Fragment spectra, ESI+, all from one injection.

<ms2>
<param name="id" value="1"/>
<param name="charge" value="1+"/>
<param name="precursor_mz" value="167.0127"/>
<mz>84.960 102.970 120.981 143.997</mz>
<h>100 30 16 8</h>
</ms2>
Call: Likely inorganic or metal-containing ion. Observed at 27 s.

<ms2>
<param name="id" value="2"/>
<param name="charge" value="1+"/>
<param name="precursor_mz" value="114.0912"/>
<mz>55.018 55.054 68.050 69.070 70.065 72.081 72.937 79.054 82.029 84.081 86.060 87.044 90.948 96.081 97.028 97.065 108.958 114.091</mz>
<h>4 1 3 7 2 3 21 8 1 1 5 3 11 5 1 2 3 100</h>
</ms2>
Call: Ion C6H12NO+, likely [M+H]+ of C6H11NO; structure open. Observed at 27 s.
Peak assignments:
m/z 114.091 C6H12NO+ (precursor)
m/z 97.065 C6H9O+ (loss of NH3)
m/z 96.081 C6H10N+ (loss of H2O)
m/z 86.060 C4H8NO+ (loss of C2H4)
m/z 84.081 C5H10N+ (loss of CH2O)
m/z 79.054 C6H7+ (loss of H2O + NH3)
m/z 72.081 C4H10N+ (loss of C2H2O)
m/z 70.065 C4H8N+ (loss of C2H4O)
m/z 69.070 C5H9+ (loss of CH3NO)
m/z 68.050 C4H6N+ (loss of C2H6O)
m/z 55.054 C4H7+ (loss of C2H5NO)
m/z 55.018 C3H3O+ (loss of C3H9N)
Possible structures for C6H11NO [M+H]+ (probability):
Caprolactam, OC1=NCCCCC1, p=22%
cyclopentanecarboxamide, NC(=O)C1CCCC1, p=3%
2-hydroxyhexanenitrile, CCCCC(O)C#N, p=3%
not listed, p=72%

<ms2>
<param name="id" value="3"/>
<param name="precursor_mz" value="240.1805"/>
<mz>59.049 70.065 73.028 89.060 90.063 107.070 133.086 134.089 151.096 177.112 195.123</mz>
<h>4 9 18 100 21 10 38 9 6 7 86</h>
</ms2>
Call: Tentatively 3,6,9,12-Tetraoxatetradecan-1-ol, CCOCCOCCOCCOCCO or a related isomer (C10H22O5, [M+NH4]+). Likely class: Organooxygen compounds. Observed at 27 s.
Peak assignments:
m/z 195.123 C8H19O5+ (loss of C2H7N)
m/z 177.112 C8H17O4+ (loss of C2H9NO)
m/z 151.096 C6H15O4+ (loss of C4H11NO)
m/z 107.070 C4H11O3+ (loss of C6H15NO2)
m/z 89.060 C4H9O2+ (loss of C6H17NO3)
m/z 73.028 C3H5O2+ (loss of C7H21NO3)
m/z 59.049 C3H7O+ (loss of C7H19NO4)
Possible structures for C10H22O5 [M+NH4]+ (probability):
3,6,9,12-Tetraoxatetradecan-1-ol, CCOCCOCCOCCOCCO, p=44%
not listed, p=56%

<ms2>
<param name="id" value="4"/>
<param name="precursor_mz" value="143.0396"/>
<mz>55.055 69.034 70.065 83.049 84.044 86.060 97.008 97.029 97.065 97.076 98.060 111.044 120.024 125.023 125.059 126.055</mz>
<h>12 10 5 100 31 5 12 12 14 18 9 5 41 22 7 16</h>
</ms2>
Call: Small ions: 97.065 C6H9O+, 84.044 C4H6NO+. No formula scored well. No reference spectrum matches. Observed at 29 s.

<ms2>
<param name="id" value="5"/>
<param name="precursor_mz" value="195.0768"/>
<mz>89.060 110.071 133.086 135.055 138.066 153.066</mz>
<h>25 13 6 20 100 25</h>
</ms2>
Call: Precursor loses C2H2O to 153.066, C2H4O2 to 135.055. Small ions: 138.066 C6H8N3O+, 89.060 C4H9O2+. No formula scored well. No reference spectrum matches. Observed at 26 s.

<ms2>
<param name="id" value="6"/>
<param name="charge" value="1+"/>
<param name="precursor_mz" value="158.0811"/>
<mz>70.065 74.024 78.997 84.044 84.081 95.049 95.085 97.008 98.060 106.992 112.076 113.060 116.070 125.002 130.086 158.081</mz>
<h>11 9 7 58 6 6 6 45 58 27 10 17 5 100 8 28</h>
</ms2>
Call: Ion formula C7H12NO3+; adduct and structure open. Observed at 29 s.

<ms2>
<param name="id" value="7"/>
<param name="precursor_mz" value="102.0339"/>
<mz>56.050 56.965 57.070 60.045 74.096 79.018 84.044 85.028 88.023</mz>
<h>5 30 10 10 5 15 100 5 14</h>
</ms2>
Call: No formula scored well. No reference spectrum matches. Observed at 29 s.

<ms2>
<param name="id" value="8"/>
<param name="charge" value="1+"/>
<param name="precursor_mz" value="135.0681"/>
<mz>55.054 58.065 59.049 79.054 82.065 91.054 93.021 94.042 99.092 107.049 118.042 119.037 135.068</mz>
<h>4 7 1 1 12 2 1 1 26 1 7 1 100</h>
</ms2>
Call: Ion C5H12ClN2+, likely [M+H]+ of C5H11ClN2; structure open. Observed at 27 s.
Peak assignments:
m/z 135.068 C5H12ClN2+ (precursor)
m/z 119.037 C4H8ClN2+ (loss of CH4)
m/z 118.042 C5H9ClN+ (loss of NH3)
m/z 99.092 C5H11N2+ (loss of HCl)
m/z 94.042 C3H9ClN+ (loss of C2H3N)
m/z 93.021 C2H6ClN2+ (loss of C3H6)
m/z 58.065 C3H8N+ (loss of C2H4ClN)
m/z 55.054 C4H7+ (loss of CH5ClN2)

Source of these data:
Source given for the study: community of bacterial strains
Acquired on: Q Exactive Plus
Preparation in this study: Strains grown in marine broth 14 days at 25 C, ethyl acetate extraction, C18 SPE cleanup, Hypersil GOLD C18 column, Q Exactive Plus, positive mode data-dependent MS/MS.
Setting: sponge inner cup
Medium: marine broth
Material: bacterial culture ethyl acetate extract
Extract: ethyl acetate
Method: Q Exactive Plus, C18, positive mode
Title: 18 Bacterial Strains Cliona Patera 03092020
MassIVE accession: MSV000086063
